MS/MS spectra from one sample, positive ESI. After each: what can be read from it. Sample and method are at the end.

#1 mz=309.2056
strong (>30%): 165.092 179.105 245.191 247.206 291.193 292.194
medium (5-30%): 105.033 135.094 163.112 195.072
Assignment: Ion formula probably C18H29O4+. Retention time: 348 s.

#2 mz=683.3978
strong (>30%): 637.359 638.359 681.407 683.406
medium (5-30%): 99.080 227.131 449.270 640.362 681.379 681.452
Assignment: Mass differences fit C2H6O to 637.359. Retention time: 380 s.

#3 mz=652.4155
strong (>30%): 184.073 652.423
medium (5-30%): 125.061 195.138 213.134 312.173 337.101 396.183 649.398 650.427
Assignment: Candidate ion formulas, none certain: C32H63NO10P+, score 0.16. Retention time: 380 s.

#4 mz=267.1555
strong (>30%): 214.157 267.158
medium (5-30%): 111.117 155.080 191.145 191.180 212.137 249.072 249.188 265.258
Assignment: Fragments with one fitting formula: 111.117 C8H15+. Retention time: 385 s.

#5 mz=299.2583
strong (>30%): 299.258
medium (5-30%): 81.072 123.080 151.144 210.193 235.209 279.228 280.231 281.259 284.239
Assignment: Ion formula probably C18H35O3+. This scan alone may not settle the call. Some main peaks are unassigned, so the spectrum may be mixed. Retention time: 393 s.

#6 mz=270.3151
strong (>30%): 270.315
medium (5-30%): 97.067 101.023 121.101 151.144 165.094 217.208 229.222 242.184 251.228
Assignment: Ion formula probably C18H40N+. This scan alone may not settle the call. Retention time: 395 s.

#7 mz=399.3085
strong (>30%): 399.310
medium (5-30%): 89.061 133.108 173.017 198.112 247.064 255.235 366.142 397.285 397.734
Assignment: Ion formula probably C21H44NaO5+. This ion alone may not settle the call. Retention time: 400 s.

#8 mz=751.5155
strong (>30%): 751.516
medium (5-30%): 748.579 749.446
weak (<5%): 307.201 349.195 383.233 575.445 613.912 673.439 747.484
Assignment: Ion formula probably C37H76NaO13+. This ion alone may not settle the call. Retention time: 401 s.

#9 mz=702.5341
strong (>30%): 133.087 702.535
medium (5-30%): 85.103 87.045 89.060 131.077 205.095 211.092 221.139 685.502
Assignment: Ion formula probably C35H76NO12+. This scan alone may not settle the call. Retention time: 403 s.

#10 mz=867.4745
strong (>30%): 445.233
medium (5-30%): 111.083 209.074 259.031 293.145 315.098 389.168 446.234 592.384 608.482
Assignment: Ion formula probably C40H78NaO14P2+. This ion alone may not settle the call. Confidence 0.71. Retention time: 405 s.

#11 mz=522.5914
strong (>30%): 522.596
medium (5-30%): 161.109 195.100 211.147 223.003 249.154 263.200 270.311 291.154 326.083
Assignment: Ion formula probably C36H76N+. This scan alone may not settle the call. Some main peaks are unassigned, so the spectrum may be mixed. Retention time: 422 s.

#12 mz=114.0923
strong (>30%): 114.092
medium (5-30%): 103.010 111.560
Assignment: Ion formula probably C6H12NO+. May be an in-source fragment. Retention time: 435 s.

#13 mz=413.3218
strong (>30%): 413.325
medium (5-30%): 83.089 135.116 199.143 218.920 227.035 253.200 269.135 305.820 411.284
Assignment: Ion formula probably C22H46NaO5+. This ion alone may not settle the call. Retention time: 437 s.

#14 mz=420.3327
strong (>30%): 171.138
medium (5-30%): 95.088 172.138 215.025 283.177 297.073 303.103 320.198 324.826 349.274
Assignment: [M+NH4]+ of C22H42O6; a weak lead is Triethylene glycol bis(2-ethylhexanoate), CCCCC(CC)C(=O)OCCOCCOCCOC(=O)C(CC)CCCC or something close to it. This scan alone may not settle the call. Confidence 0.69. Retention time: 442 s.
Possible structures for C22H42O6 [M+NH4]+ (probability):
  Triethylene glycol bis(2-ethylhexanoate), CCCCC(CC)C(=O)OCCOCCOCCOC(=O)C(CC)CCCC 0.27
  other 0.73
Peak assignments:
  m/z 171.138 C10H19O2+
  m/z 349.274 C22H37O3+ (H9NO3 lost)

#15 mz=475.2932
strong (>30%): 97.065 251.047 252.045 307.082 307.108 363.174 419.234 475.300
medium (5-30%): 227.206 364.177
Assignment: Mass differences fit C4H8 to 419.234. Retention time: 451 s.

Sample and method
Instrument: maXis
Run type: blank
Method: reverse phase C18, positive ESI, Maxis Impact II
Data set: Lululemon clothes study
MassIVE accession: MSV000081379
